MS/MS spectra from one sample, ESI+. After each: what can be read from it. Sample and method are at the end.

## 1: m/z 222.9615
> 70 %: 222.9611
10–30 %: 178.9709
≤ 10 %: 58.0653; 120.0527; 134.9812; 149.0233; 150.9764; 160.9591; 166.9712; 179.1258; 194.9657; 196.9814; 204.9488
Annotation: Reads as inorganic or metal-containing ion. Retention time: 0.7 min.

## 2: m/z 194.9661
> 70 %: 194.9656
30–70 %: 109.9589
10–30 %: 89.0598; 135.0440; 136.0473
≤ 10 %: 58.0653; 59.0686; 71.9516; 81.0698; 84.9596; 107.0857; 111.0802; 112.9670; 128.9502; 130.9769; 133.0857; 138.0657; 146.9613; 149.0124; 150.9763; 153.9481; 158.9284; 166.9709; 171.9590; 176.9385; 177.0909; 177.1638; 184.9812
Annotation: Neutral losses: CO to 166.9709, CO2 to 150.9763. Formula: undetermined. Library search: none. Retention time: 0.7 min.

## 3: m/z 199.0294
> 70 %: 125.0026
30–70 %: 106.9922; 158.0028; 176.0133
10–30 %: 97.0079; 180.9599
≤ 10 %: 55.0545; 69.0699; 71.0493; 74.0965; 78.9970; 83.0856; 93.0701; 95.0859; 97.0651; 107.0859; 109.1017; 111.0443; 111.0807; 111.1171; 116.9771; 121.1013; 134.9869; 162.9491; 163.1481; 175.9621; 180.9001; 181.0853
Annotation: Formula: undetermined. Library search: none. Retention time: 0.7 min.

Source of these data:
Source given for the study: Cyanobacteria
Mass spectrometer: Q Exactive
Study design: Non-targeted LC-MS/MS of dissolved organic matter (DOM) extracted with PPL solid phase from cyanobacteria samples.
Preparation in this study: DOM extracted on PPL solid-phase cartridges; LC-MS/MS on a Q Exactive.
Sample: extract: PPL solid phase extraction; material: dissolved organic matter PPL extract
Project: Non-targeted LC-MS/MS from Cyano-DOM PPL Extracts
